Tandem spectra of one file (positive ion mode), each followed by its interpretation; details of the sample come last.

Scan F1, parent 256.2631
55.0547 = 6 = C4H7+ / 57.0704 = 3 = C4H9+ / 67.0545 = 3 = C5H7+ / 69.0702 = 11 = C5H9+ / 70.0652 = 11 = C4H8N+ / 71.0859 = 5 = C5H11+ / 83.0857 = 11 = C6H11+ / 84.0809 = 12 = C5H10N+ / 89.0597 = 7 / 95.0856 = 4 = C7H11+ / 97.1012 = 3 = C7H13+ / 133.0859 = 7 / 239.1492 = 6 / 256.2632 = 100 = C16H34NO+ precursor
Tentative composition C16H34NO+. Confidence 0.79. Eluted at 327 s.

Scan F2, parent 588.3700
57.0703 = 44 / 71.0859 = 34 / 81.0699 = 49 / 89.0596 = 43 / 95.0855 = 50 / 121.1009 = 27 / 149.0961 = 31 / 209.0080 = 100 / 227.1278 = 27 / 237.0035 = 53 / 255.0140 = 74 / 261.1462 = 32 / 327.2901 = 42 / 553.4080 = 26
By mass alone: 121.1009 C9H13+, 95.0855 C7H11+, 89.0596 C4H9O2+, 81.0699 C6H9+, 71.0859 C5H11+, 57.0703 C4H9+. Possible markers: 89.0596 (polyethylene glycol unit). No confident formula. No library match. Eluted at 327 s.

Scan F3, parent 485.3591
57.0705 = 17 = C4H9+ / 71.0857 = 18 = C5H11+ / 81.0700 = 34 = C6H9+ / 93.0699 = 15 = C7H9+ / 95.0855 = 24 = C7H11+ / 99.0440 = 22 = C5H7O2+ / 147.0806 = 15 = C10H11O+ / 151.0752 = 16 = C9H11O2+ / 175.0754 = 43 = C11H11O2+ / 181.0856 = 15 = C10H13O3+ / 193.0859 = 54 = C11H13O3+ / 193.1220 = 21 = C12H17O2+ / 211.0970 = 31 = C11H15O4+ / 485.3612 = 100 = C31H49O4+ precursor
Tentative composition C31H49O4+. A better scan would help confirm this. Confidence 0.64. Eluted at 328 s.

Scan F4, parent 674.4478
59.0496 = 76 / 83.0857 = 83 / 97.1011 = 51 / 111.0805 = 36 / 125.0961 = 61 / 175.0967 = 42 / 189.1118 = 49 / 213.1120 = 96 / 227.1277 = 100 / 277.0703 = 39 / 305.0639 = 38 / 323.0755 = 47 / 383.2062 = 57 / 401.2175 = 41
By mass alone: 97.1011 C7H13+, 83.0857 C6H11+, 59.0496 C3H7O+. Tentative formulas, best first: C35H64NO11+, score 0.15. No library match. Eluted at 328 s.

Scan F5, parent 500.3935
57.0704 = 10 = C4H9+ / 81.0700 = 56 = C6H9+ / 95.0855 = 11 = C7H11+ / 101.0597 = 21 = C5H9O2+ / 119.0855 = 13 = C9H11+ / 129.0545 = 13 = C6H9O3+ / 149.0962 = 19 = C10H13O+ / 163.1116 = 17 = C11H15O+ / 167.1068 = 43 = C10H15O2+ / 191.1065 = 32 = C12H15O2+ / 209.1172 = 100 = C12H17O3+ / 227.1280 = 16 = C12H19O4+ / 257.0290 = 15 / 465.3542 = 13 = C28H49O5+ loss of H2O + NH3
Likely formula C28H50O6 ([M+NH4]+, ion C28H54NO6+). A better scan would help confirm this. Confidence 0.84. Eluted at 328 s.

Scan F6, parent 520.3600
57.0703 = 90 = C4H9+ / 59.0496 = 62 = C3H7O+ / 71.0858 = 93 = C5H11+ / 81.0700 = 27 = C6H9+ / 85.1014 = 40 = C6H13+ / 87.0443 = 47 = C4H7O2+ / 89.0598 = 83 / 95.0856 = 27 = C7H11+ / 109.1012 = 29 = C8H13+ / 133.0856 = 52 / 251.0468 = 48 / 307.1081 = 61 / 363.1728 = 100 / 419.2323 = 50
Tentative composition C25H55KNO7+. This ion alone may not settle the call. Confidence 0.66. Eluted at 328 s.

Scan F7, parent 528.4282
57.0703 = 51 = C4H9+ / 71.0857 = 46 = C5H11+ / 81.0701 = 63 = C6H9+ / 87.0441 = 100 = C4H7O2+ / 95.0492 = 70 = C6H7O+ / 95.0854 = 85 = C7H11+ / 99.0441 = 77 = C5H7O2+ / 109.1012 = 40 = C8H13+ / 119.0854 = 42 = C9H11+ / 131.0855 = 41 = C10H11+ / 145.1010 = 58 = C11H13+ / 163.1117 = 40 = C11H15O+ / 191.1064 = 99 = C12H15O2+ / 353.3056 = 61 = C22H41O3+
Likely formula C30H54O6 ([M+NH4]+, ion C30H58NO6+). A better scan would help confirm this. Confidence 0.80. Eluted at 329 s.

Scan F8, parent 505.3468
57.0704 = 5 = C4H9+ / 71.0858 = 4 = C5H11+ / 73.0286 = 3 = C3H5O2+ / 81.0702 = 1 = C6H9+ / 85.1012 = 3 = C6H13+ / 89.0596 = 4 / 95.0854 = 3 = C7H11+ / 133.0854 = 1 / 157.1225 = 7 = C9H17O2+ / 199.1326 = 14 = C11H19O3+ / 200.1361 = 3 / 249.1090 = 4 = C12H18NaO4+ / 465.3341 = 4 / 505.3490 = 100 = C28H50NaO6+ precursor
Tentative composition C28H50NaO6+. This ion alone may not settle the call. Confidence 0.65. Eluted at 329 s.

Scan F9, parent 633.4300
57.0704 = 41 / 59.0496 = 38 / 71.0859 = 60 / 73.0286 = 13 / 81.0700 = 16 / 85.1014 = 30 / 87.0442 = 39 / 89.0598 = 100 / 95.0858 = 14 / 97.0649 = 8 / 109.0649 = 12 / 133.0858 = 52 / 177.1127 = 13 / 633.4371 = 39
By mass alone: 95.0858 C7H11+, 89.0598 C4H9O2+, 87.0442 C4H7O2+, 85.1014 C6H13+, 81.0700 C6H9+, 73.0286 C3H5O2+, 71.0859 C5H11+, 59.0496 C3H7O+, 57.0704 C4H9+. Possible markers: 89.0598 (polyethylene glycol unit). No confident formula. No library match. Eluted at 330 s.

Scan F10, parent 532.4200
57.0703 = 37 = C4H9+ / 59.0609 = 35 / 71.0859 = 34 = C5H11+ / 81.0701 = 24 = C6H9+ / 83.0855 = 45 = C6H11+ / 95.0854 = 24 = C7H11+ / 97.1011 = 23 = C7H13+ / 111.0800 = 26 = C7H11O+ / 175.0969 = 36 = C8H15O4+ / 213.1120 = 68 = C11H17O4+ / 231.1228 = 66 = C11H19O5+ / 341.3052 = 100 = C21H41O3+ / 497.3824 = 49 = C29H53O6+ loss of H2O + NH3 / 498.3876 = 24
Tentative composition C29H58NO7+. This ion alone may not settle the call. Confidence 0.84. Eluted at 330 s.

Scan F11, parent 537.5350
57.0703 = 2 / 89.0599 = 3 / 281.2946 = 32 = C18H37N2+ / 282.2781 = 100 = C18H36NO+ / 283.2820 = 18 / 299.3050 = 26 = C18H39N2O+ / 300.3078 = 4 / 497.2784 = 2 / 537.5353 = 6 = C34H69N2O2+ precursor
Tentatively N-[2-(hexadecanoylamino)ethyl]hexadecanamide, CCCCCCCCCCCCCCCC(=O)NCCNC(=O)CCCCCCCCCCCCCCC or a related isomer (C34H68N2O2, [M+H]+). Likely class: Fatty Acyls. Confidence 0.68. Eluted at 331 s.
Chance of each structure for C34H68N2O2 [M+H]+: N-[2-(hexadecanoylamino)ethyl]hexadecanamide, CCCCCCCCCCCCCCCC(=O)NCCNC(=O)CCCCCCCCCCCCCCC, p=0.68; something else, p=0.32

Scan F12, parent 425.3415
57.0704 = 15 = C4H9+ / 71.0859 = 10 = C5H11+ / 81.0700 = 21 = C6H9+ / 83.0857 = 10 = C6H11+ / 85.1013 = 10 = C6H13+ / 89.0597 = 5 / 95.0854 = 14 = C7H11+ / 97.1009 = 5 = C7H13+ / 107.0855 = 5 = C8H11+ / 109.1011 = 11 = C8H13+ / 125.0961 = 5 = C8H13O+ / 133.1011 = 9 = C10H13+ / 180.9897 = 17 / 425.3418 = 100 = C29H45O2+ precursor
Tentative composition C29H45O2+. Confidence 0.56. Eluted at 332 s.

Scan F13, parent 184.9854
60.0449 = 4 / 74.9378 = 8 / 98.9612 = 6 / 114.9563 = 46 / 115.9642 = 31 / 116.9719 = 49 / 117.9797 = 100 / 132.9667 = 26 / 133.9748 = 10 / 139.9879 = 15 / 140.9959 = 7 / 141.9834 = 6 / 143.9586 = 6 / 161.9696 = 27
Reads as inorganic or metal-containing ion. Confidence 0.80. Eluted at 333 s.

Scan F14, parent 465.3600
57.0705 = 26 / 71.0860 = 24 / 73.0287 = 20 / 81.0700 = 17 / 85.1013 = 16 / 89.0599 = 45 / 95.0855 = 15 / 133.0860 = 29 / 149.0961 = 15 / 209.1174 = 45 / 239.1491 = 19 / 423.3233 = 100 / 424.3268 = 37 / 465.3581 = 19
By mass alone: 95.0855 C7H11+, 89.0599 C4H9O2+, 85.1013 C6H13+, 81.0700 C6H9+, 73.0287 C3H5O2+, 71.0860 C5H11+, 57.0705 C4H9+. Possible markers: 89.0599 (polyethylene glycol unit). No confident formula. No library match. Eluted at 333 s.

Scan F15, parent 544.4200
57.0704 = 47 = C4H9+ / 71.0858 = 58 = C5H11+ / 81.0700 = 74 = C6H9+ / 95.0492 = 63 = C6H7O+ / 95.0855 = 68 = C7H11+ / 97.0649 = 36 = C6H9O+ / 109.1011 = 39 = C8H13+ / 123.0805 = 60 / 165.0911 = 44 = C10H13O2+ / 179.1062 = 44 = C11H15O2+ / 207.1013 = 89 = C12H15O3+ / 225.1123 = 100 = C12H17O4+ / 341.3047 = 34 = C21H41O3+ / 509.3827 = 66 = C30H53O6+ loss of H2O + NH3
Likely formula C30H54O7 ([M+NH4]+, ion C30H58NO7+). Confidence 0.82. Eluted at 333 s.

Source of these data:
Organism or sample type: Homo sapiens
Acquired on: Q Exactive
Extract: ethanol-water (9:1)
Method: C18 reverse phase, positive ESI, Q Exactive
Material: arm skin swab
